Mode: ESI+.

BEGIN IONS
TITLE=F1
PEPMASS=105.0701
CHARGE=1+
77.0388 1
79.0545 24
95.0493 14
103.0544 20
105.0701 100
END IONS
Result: The ion is C8H9+. Retention time: 3.6 min.

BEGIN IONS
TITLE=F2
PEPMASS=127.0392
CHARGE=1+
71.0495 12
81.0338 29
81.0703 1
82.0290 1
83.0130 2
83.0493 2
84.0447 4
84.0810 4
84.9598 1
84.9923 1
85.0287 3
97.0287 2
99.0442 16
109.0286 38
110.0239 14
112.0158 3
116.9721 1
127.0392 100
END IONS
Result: Mass differences fit H2O to 109.0286, CO to 99.0442, CH2O2 to 81.0338. By mass alone: 109.0286 C6H5O2+, 99.0442 C5H7O2+, 97.0287 C5H5O2+, 85.0287 C4H5O2+, 83.0130 C4H3O2+, 81.0338 C5H5O+, 71.0495 C4H7O+. Formula: undetermined. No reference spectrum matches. Retention time: 3.9 min.

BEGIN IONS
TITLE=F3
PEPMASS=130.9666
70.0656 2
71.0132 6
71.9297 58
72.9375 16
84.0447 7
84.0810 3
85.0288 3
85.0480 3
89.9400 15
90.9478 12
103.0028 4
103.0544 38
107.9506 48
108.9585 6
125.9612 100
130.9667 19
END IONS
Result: Likely inorganic or metal-containing ion. (p = 0.80). Retention time: 3.7 min.

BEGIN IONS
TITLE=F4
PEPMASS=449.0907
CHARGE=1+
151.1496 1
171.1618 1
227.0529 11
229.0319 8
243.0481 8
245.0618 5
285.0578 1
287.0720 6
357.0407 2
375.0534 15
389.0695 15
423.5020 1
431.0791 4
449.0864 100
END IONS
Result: Mass differences fit H2O to 431.0791, C2H4O2 to 389.0695. Formula: undetermined. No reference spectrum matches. Retention time: 3.6 min.

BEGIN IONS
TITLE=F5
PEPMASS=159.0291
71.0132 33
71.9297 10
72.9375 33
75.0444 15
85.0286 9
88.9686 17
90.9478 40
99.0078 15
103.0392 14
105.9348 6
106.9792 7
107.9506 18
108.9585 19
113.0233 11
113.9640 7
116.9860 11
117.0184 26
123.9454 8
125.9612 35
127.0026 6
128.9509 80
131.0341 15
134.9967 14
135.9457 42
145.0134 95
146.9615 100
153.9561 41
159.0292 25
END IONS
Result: Ion formula probably C6H7O5+. Some main peaks are unassigned, so the spectrum may be mixed. Retention time: 3.8 min.

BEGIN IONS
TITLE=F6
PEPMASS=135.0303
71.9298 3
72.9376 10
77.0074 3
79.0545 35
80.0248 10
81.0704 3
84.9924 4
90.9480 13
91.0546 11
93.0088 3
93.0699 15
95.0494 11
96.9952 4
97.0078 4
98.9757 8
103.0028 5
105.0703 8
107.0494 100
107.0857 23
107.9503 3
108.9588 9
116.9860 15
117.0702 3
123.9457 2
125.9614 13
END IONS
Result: Ion formula probably C5H3N4O+. This ion alone may not settle the call. Some main peaks are unassigned, so the spectrum may be mixed. Retention time: 4.0 min.

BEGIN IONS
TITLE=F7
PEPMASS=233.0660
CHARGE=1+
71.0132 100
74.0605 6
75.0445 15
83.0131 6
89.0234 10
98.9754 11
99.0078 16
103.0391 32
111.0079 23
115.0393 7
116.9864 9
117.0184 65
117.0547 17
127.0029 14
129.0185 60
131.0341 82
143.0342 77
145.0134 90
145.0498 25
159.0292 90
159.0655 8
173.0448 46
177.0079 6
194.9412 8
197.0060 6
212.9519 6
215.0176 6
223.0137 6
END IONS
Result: C9H13O7+; most likely C9H12O7 as [M+H]+. No structure assigned. (p = 0.81). Retention time: 3.7 min.
Peaks: 173.0448 C7H9O5+; 159.0655 C7H11O4+; 159.0292 C6H7O5+; 145.0498 C6H9O4+; 145.0134 C5H5O5+; 143.0342 C6H7O4+; 131.0341 C5H7O4+; 129.0185 C5H5O4+; 127.0029 C5H3O4+; 117.0547 C5H9O3+; 117.0184 C4H5O4+; 115.0393 C5H7O3+; 111.0079 C5H3O3+; 103.0391 C4H7O3+; 99.0078 C4H3O3+; 89.0234 C3H5O3+; 83.0131 C4H3O2+; 75.0445 C3H7O2+; 71.0132 C3H3O2+

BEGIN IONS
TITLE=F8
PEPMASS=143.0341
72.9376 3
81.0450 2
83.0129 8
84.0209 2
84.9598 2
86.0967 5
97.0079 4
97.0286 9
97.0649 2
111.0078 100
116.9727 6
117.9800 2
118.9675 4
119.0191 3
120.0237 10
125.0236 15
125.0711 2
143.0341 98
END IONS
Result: C6H7O4+; most likely C6H6O4 as [M+H]+. No structure assigned. (p = 0.86). Retention time: 3.3 min.
Peaks: 143.0341 C6H7O4+ precursor; 125.0236 C6H5O3+; 111.0078 C5H3O3+; 97.0286 C5H5O2+; 83.0129 C4H3O2+

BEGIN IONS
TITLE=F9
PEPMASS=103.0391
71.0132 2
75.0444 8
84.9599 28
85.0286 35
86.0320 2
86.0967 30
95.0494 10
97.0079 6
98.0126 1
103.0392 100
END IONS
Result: Mass differences fit H2O to 85.0286, CO to 75.0444. By mass alone: 85.0286 C4H5O2+, 75.0444 C3H7O2+. Formula: undetermined. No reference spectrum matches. Retention time: 3.9 min.

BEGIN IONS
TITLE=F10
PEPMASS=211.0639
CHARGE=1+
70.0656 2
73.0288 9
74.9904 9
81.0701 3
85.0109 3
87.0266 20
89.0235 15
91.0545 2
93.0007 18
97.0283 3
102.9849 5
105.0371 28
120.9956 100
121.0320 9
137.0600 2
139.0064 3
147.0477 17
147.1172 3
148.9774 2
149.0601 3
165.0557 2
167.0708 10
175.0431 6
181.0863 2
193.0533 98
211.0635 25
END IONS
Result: C7H15O5S+; most likely C7H14O5S as [M+H]+. No structure assigned. (p = 0.90). Retention time: 3.9 min.
Peaks: 211.0635 C7H15O5S+ precursor; 193.0533 C7H13O4S+; 175.0431 C7H11O3S+; 147.0477 C6H11O2S+; 121.0320 C4H9O2S+; 120.9956 C3H5O3S+; 105.0371 C4H9OS+; 102.9849 C3H3O2S+; 93.0007 C2H5O2S+; 89.0235 C3H5O3+; 87.0266 C4H7S+; 74.9904 C2H3OS+; 73.0288 C3H5O2+

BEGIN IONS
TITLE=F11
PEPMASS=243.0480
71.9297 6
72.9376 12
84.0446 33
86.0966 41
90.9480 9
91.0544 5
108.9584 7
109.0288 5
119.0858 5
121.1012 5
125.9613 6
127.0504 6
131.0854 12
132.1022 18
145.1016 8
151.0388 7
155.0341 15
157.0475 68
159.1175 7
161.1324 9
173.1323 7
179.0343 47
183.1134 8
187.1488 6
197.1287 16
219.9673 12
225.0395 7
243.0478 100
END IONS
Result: Mass differences fit C3H2O3 to 157.0475. By mass alone: 127.0504 C5H7N2O2+, 91.0544 C7H7+, 84.0446 C4H6NO+. Possible markers: 84.0446 (glutamate or glutamine fragment). Formula: undetermined. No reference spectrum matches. Retention time: 3.8 min.

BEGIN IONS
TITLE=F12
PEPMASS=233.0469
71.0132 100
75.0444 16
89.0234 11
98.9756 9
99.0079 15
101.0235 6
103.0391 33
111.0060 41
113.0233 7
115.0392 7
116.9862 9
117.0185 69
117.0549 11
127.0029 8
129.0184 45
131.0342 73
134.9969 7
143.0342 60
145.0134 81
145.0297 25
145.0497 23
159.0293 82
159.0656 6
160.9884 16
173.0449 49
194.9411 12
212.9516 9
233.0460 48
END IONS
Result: By mass alone: 159.0656 C7H11O4+, 143.0342 C6H7O4+, 127.0029 C5H3O4+, 117.0549 C5H9O3+, 115.0392 C5H7O3+, 113.0233 C5H5O3+, 103.0391 C4H7O3+, 101.0235 C4H5O3+, 99.0079 C4H3O3+, 89.0234 C3H5O3+, 75.0444 C3H7O2+, 71.0132 C3H3O2+. Ranked ion formulas (unconfirmed): C9H13O5S+ 0.15. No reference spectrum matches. Retention time: 4.0 min.

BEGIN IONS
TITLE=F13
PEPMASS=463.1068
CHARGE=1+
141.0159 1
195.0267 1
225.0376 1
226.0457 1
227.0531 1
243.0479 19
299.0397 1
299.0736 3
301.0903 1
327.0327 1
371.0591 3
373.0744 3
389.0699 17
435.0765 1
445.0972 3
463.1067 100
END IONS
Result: Ion formula probably C16H24NaO14+. (p = 0.81). Retention time: 4.0 min.
Peaks: 463.1067 C16H24NaO14+ precursor; 445.0972 C16H22NaO13+; 389.0699 C13H18NaO12+; 373.0744 C13H18NaO11+; 371.0591 C13H16NaO11+; 301.0903 C11H18NaO8+; 299.0736 C11H16NaO8+; 243.0479 C8H12NaO7+; 227.0531 C8H12NaO6+; 225.0376 C8H10NaO6+

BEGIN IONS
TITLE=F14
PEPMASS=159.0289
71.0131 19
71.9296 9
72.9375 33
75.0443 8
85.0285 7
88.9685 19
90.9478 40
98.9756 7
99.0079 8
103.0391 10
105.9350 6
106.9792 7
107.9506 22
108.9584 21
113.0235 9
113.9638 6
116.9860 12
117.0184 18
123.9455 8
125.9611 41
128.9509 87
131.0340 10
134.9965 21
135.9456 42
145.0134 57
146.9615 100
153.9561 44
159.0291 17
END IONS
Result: Ion formula probably C6H7O5+. Some main peaks are unassigned, so the spectrum may be mixed. Retention time: 3.3 min.

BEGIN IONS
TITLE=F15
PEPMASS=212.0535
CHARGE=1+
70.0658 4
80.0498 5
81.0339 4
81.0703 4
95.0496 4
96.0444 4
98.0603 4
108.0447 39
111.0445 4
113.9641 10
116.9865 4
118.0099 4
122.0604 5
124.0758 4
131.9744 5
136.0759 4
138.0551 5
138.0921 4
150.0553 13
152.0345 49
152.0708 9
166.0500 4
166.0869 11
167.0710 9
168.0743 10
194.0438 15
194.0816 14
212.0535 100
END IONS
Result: Tentatively N-acetyl-dl-glutamic acid, CC(=O)NC(CCC(=O)O)C(=O)O (C7H11NO5, [M+Na]+). Class: Carboxylic acids and derivatives. This ion alone may not settle the call. (p = 0.59). Retention time: 3.5 min.
Peaks: 212.0535 C7H11NNaO5+ precursor; 152.0345 C7H6NO3+; 138.0551 C7H8NO2+; 111.0445 C6H7O2+; 108.0447 C6H6NO+; 98.0603 C5H8NO+; 96.0444 C5H6NO+; 95.0496 C6H7O+; 81.0703 C6H9+; 81.0339 C5H5O+; 80.0498 C5H6N+; 70.0658 C4H8N+

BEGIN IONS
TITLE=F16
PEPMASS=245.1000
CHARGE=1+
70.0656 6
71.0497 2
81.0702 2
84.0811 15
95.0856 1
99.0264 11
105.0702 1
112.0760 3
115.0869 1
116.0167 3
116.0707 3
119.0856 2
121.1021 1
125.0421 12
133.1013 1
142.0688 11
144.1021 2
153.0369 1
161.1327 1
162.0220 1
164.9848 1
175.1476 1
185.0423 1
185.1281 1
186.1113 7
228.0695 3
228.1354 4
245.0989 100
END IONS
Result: By mass alone: 133.1013 C10H13+, 121.1021 C9H13+, 119.0856 C9H11+, 116.0707 C5H10NO2+, 115.0869 C5H11N2O+, 112.0760 C6H10NO+, 105.0702 C8H9+, 95.0856 C7H11+, 84.0811 C5H10N+, 81.0702 C6H9+, 71.0497 C4H7O+, 70.0656 C4H8N+. Possible markers: 84.0811 (lysine or pipecolate immonium), 70.0656 (proline immonium). Formula: undetermined. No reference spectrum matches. Retention time: 3.4 min.

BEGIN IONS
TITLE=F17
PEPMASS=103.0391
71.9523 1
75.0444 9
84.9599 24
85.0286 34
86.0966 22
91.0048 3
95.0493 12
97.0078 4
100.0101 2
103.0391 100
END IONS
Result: Mass differences fit H2O to 85.0286, CO to 75.0444. By mass alone: 85.0286 C4H5O2+, 75.0444 C3H7O2+. Formula: undetermined. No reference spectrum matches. Retention time: 3.3 min.

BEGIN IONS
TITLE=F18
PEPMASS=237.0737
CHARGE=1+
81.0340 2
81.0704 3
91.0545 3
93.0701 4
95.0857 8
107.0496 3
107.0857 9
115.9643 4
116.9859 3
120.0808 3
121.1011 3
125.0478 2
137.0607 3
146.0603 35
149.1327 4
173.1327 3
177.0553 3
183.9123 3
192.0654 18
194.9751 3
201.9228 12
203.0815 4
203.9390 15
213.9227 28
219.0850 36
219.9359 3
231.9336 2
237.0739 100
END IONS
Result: By mass alone: 137.0607 C8H9O2+, 107.0857 C8H11+, 107.0496 C7H7O+, 95.0857 C7H11+, 93.0701 C7H9+, 91.0545 C7H7+, 81.0704 C6H9+, 81.0340 C5H5O+. Formula: undetermined. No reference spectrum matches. Retention time: 3.2 min.

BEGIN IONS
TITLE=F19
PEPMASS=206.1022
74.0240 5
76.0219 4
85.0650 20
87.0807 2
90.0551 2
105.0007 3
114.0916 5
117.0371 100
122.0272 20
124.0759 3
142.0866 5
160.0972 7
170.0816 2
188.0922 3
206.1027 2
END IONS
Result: The ion is C8H16NO5+. Some main peaks are unassigned, so the spectrum may be mixed. Retention time: 3.6 min.

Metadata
Species named by the depositors: Solanum lycopersicum
Instrument: Q Exactive
Extract: methanol-water (1:1)
Method: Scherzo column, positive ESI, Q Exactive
Material: soil
Study: Tomato Endophyte Positive Mode
